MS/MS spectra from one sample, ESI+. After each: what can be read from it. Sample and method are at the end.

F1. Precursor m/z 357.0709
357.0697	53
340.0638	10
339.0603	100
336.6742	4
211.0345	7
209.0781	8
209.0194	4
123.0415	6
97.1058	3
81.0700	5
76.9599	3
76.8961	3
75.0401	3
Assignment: Precursor loses H2O to 339.0603. By mass alone: 81.0700 C6H9+. RT 204 s.

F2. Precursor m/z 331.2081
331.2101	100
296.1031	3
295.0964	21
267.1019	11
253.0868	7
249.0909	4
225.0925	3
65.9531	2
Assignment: Composition C15H32NaO6+; not identified further. Another ion of the same compound would help confirm this. RT 206 s.

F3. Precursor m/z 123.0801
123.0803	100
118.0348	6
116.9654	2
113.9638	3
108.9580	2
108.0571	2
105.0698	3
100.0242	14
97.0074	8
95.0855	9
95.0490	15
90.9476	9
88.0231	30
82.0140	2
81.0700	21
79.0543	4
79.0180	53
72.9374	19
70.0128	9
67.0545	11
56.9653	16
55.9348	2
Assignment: Likely formula C8H10O ([M+H]+, ion C8H11O+). RT 207 s.

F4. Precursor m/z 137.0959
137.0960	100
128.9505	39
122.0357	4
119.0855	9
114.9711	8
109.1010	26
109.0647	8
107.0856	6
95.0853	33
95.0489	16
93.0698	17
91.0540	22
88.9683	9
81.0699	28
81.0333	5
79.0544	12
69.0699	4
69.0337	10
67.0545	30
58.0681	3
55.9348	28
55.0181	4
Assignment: Composition C9H13O+; not identified further. Confidence 1.00. RT 207 s.
Assigned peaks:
  55.0181 C3H3O+ (C6H10 lost)
  67.0545 C5H7+ (C4H6O lost)
  69.0337 C4H5O+ (C5H8 lost)
  69.0699 C5H9+ (C4H4O lost)
  79.0544 C6H7+ (C3H6O lost)
  81.0333 C5H5O+ (C4H8 lost)
  81.0699 C6H9+ (C3H4O lost)
  91.0540 C7H7+ (C2H6O lost)
  93.0698 C7H9+ (C2H4O lost)
  95.0489 C6H7O+ (C3H6 lost)
  95.0853 C7H11+ (C2H2O lost)
  107.0856 C8H11+ (CH2O lost)
  109.0647 C7H9O+ (C2H4 lost)
  109.1010 C8H13+ (CO lost)
  119.0855 C9H11+ (H2O lost)
  137.0960 C9H13O+ precursor

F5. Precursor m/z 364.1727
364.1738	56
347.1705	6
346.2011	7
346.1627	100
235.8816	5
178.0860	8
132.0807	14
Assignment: Best ion formula, uncertain: C17H27NNaO6+. This scan alone may not settle the call. Confidence 0.82. RT 208 s.
Assigned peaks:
  132.0807 C9H10N+
  178.0860 C10H12NO2+ (C7H15NaO4 lost)
  346.1627 C17H25NNaO5+ (H2O lost)
  364.1738 C17H27NNaO6+ precursor

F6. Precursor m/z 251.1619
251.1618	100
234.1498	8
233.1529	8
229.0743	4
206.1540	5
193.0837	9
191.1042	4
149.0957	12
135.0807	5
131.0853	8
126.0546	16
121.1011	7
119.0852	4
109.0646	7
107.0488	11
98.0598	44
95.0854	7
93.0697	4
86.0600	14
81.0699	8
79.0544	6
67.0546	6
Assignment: Best ion formula, uncertain: C13H24NaO3+. This scan alone may not settle the call. RT 208 s.

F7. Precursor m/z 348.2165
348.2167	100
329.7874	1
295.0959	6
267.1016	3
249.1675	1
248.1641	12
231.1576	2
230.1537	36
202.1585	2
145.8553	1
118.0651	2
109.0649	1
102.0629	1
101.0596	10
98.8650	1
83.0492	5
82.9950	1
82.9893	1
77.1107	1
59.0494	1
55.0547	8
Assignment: Best ion formula, uncertain: C20H30NO4+. Confidence 0.89. RT 209 s.
Assigned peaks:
  55.0547 C4H7+
  83.0492 C5H7O+
  101.0596 C5H9O2+
  118.0651 C8H8N+
  202.1585 C14H20N+ (C6H10O4 lost)
  230.1537 C15H20NO+ (C5H10O3 lost)
  248.1641 C15H22NO2+ (C5H8O2 lost)
  348.2167 C20H30NO4+ precursor
Structure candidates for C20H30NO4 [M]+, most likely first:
  13% O=C(O)CCCCCCCC=Cc1cccc[n+]1CCCCC(=O)O (in silico)
  4% O=C(O)CCCCCCCC=Cc1ccc[n+](CCCCC(=O)O)c1 (in silico)
  83% not listed

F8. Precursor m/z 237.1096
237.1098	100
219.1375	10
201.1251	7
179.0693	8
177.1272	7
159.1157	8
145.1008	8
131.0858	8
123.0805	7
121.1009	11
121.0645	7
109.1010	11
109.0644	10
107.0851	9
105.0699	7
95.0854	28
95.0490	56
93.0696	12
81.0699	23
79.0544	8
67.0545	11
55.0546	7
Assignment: Best ion formula, uncertain: C11H18NaO4+. Confidence 0.52. RT 210 s.
Assigned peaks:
  55.0546 C4H7+ (C7H11NaO4 lost)
  67.0545 C5H7+ (C6H11NaO4 lost)
  79.0544 C6H7+ (C5H11NaO4 lost)
  81.0699 C6H9+ (C5H9NaO4 lost)
  93.0696 C7H9+ (C4H9NaO4 lost)
  95.0490 C6H7O+ (C5H11NaO3 lost)
  95.0854 C7H11+ (C4H7NaO4 lost)
  105.0699 C8H9+ (C3H9NaO4 lost)
  107.0851 C8H11+ (C3H7NaO4 lost)
  109.0644 C7H9O+ (C4H9NaO3 lost)
  109.1010 C8H13+ (C3H5NaO4 lost)
  121.0645 C8H9O+ (C3H9NaO3 lost)
  121.1009 C9H13+ (C2H5NaO4 lost)
  123.0805 C8H11O+ (C3H7NaO3 lost)
  131.0858 C10H11+ (CH7NaO4 lost)
  145.1008 C11H13+ (H5NaO4 lost)
  237.1098 C11H18NaO4+ precursor

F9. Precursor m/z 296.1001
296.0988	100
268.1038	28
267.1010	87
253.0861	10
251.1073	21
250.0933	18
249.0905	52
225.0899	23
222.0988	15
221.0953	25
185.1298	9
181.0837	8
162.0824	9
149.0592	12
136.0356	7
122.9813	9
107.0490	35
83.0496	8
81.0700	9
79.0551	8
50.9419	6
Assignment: Best ion formula, uncertain: C18H15O4+. What was isolated is the M+1 isotope of that ion. Confidence 0.78. RT 211 s.

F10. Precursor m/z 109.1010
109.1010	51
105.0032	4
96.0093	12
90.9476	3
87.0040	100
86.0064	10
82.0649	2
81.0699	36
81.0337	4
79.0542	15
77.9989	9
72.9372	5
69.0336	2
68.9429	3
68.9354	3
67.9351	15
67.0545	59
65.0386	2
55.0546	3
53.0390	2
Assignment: Composition C8H13+; not identified further. RT 213 s.

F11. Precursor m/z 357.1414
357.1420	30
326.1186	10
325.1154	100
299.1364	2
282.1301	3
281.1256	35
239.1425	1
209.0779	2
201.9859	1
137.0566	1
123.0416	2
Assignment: Likely formula C17H22N2O5 ([M+Na]+, ion C17H22N2NaO5+). Class: Carboxylic acids and derivatives. Confidence 0.80. RT 214 s.
Assigned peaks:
  281.1256 C15H18N2NaO2+ (C2H4O3 lost)
  325.1154 C16H18N2NaO4+ (CH4O lost)
  357.1420 C17H22N2NaO5+ precursor

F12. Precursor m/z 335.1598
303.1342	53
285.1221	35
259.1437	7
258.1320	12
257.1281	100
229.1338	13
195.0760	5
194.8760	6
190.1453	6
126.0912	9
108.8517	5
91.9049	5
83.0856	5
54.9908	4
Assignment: Best ion formula, uncertain: C17H23N2O5+. Confidence 0.66. RT 215 s.
Assigned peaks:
  83.0856 C6H11+
  126.0912 C7H12NO+
  195.0760 C9H11N2O3+ (C8H12O2 lost)
  229.1338 C14H17N2O+ (C3H6O4 lost)
  257.1281 C15H17N2O2+ (C2H6O3 lost)
  259.1437 C15H19N2O2+ (C2H4O3 lost)
  285.1221 C16H17N2O3+ (CH6O2 lost)
  303.1342 C16H19N2O4+ (CH4O lost)

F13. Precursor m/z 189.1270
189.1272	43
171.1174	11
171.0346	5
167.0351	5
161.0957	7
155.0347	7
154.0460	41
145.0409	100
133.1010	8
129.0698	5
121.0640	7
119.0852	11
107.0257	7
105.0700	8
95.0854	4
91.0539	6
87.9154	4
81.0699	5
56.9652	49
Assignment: Composition C13H17O+; not identified further. This scan alone may not settle the call. Much of the strong signal is not assigned to this ion. RT 216 s.

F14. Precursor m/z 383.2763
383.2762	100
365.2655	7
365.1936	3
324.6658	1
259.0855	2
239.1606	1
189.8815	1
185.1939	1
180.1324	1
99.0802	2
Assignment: Best ion formula, uncertain: C20H40NaO5+. RT 218 s.

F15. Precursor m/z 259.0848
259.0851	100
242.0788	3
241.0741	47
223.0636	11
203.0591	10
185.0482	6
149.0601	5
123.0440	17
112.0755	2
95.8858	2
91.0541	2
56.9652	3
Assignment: Reads as metal adduct ion. Confidence 0.90. RT 220 s.

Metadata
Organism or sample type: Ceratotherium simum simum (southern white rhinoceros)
Mass spectrometer: Q Exactive
Health: healthy
Material: feces
Latitude and longitude as deposited: 32.88 N, 117.23 W
Sex: female
Method: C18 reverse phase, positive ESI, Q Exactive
Setting: zoo
Extract: methanol-water (1:1)
Data set: SD Zoo - Rhino fecal samples 2019
MassIVE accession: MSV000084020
